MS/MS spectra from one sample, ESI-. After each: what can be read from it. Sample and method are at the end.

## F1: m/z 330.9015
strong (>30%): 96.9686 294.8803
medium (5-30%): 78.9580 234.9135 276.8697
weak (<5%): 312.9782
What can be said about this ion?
Reads as inorganic or metal-containing ion. Retention time: 695 s. Energy setting: 30.

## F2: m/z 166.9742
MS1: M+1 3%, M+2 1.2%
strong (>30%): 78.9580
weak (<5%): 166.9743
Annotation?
Ion formula probably C3H4O6P-. This ion alone may not settle the call. Retention time: 694 s. Energy setting: 30.
Peak formulas, by exact mass: 78.9580: O3P- (C3H4O3 lost); 166.9743: C3H4O6P- precursor

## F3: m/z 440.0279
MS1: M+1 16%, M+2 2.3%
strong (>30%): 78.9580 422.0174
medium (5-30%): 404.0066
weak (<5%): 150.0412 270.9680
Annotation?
No formula scored well. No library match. Retention time: 695 s. Energy setting: 30.

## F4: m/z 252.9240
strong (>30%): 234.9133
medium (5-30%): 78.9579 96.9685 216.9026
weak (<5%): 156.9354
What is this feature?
Reads as inorganic or metal-containing ion. Retention time: 698 s. Energy setting: 30.

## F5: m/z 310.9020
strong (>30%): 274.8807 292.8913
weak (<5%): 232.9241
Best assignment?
Reads as inorganic or metal-containing ion. A better scan would help confirm this. Retention time: 690 s. Energy setting: 30.

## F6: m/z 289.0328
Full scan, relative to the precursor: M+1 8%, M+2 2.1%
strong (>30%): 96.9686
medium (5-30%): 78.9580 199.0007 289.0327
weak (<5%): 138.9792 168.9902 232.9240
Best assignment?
[M-H]- of C7H15O10P; best candidate, uncertain: Sedoheptulose 7-phosphate, O=C(CO)C(O)C(O)C(O)C(O)COP(=O)(O)O. Class: Organooxygen compounds. Retention time: 693 s. Energy setting: 30.
Peak formulas, by exact mass: 78.9580: O3P-; 96.9686: H2O4P- (C7H12O6 lost); 138.9792: C2H4O5P- (C5H10O5 lost); 199.0007: C4H8O7P- (C3H6O3 lost); 289.0327: C7H14O10P- precursor
Ranked candidates for C7H15O10P [M-H]-: 0.55 Sedoheptulose 7-phosphate, O=C(CO)C(O)C(O)C(O)C(O)COP(=O)(O)O; 0.05 O=P(O)(O)OCC1OC(O)(CO)C(O)C(O)C1O; 0.40 not listed

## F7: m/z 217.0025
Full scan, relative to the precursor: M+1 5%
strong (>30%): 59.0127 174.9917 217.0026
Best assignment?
Precursor loses C2H2O to 174.9917. Formula candidates: C4H11O6P2- (80% of fragment height); C5H5N4O4S- (84% of fragment height). Top candidate: [M-H]- of C4H12O6P2. If C4H11O6P2-: main product ions: 174.9917 C2H9O5P2-, 59.0127 C2H3O2-. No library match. Retention time: 690 s. Energy setting: 30.

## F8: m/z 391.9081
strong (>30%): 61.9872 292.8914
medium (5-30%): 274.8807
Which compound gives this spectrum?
Reads as inorganic or metal-containing ion. Retention time: 689 s. Energy setting: 30.

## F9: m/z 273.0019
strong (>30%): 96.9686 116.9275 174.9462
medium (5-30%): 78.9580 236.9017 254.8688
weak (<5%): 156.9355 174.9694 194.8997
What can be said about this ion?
C6H10O10P-; most likely C6H11O10P as [M-H]-. No structure assigned. Some main peaks are unassigned, so the spectrum may be mixed. The spectrum may be mixed. Retention time: 697 s. Energy setting: 30.

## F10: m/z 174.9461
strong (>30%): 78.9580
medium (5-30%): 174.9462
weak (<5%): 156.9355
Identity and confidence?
Reads as inorganic or metal-containing ion. Retention time: 697 s. Energy setting: 30.

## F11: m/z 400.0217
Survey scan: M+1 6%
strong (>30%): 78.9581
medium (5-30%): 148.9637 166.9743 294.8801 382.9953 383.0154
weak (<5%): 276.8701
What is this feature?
Reads as inorganic or metal-containing ion. Retention time: 695 s. Energy setting: 30.

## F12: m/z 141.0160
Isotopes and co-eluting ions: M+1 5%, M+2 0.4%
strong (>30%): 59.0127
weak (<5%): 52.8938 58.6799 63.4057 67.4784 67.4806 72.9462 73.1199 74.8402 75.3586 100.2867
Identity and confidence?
The ion is CH5N2O6-. Possibly formed in the source. Some main peaks are unassigned, so the spectrum may be mixed. Retention time: 696 s. Energy setting: 30.

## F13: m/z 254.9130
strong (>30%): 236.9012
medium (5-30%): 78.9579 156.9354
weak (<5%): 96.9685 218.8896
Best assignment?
Reads as inorganic or metal-containing ion. The spectrum may be mixed. Retention time: 696 s. Energy setting: 30.

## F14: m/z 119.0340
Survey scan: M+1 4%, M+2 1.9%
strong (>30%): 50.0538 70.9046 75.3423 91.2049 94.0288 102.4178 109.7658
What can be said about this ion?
Ion formula probably C4H7O4-. This ion alone may not settle the call. Some main peaks are unassigned, so the spectrum may be mixed. Retention time: 692 s. Energy setting: 30.

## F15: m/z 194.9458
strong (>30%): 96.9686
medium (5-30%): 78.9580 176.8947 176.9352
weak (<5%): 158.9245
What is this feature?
Reads as inorganic or metal-containing ion. Retention time: 695 s. Energy setting: 30.

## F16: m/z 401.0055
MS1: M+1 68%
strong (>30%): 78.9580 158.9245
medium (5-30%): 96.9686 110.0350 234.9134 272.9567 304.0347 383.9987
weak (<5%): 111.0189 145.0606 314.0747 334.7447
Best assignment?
Reads as inorganic or metal-containing ion. A better scan would help confirm this. Retention time: 698 s. Energy setting: 30.

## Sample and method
Species: Mus musculus
Mass spectrometer: Thermo Q Exactive HF-X Orbitrap
Preparation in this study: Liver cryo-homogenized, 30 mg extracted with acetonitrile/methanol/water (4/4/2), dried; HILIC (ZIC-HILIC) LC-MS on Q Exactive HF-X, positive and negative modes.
Genotype: wild type
Extract: acetonitrile/methanol/water 4/4/2
Material: Liver
Treatment: fed (control)
Method: HILIC negative mode
Project: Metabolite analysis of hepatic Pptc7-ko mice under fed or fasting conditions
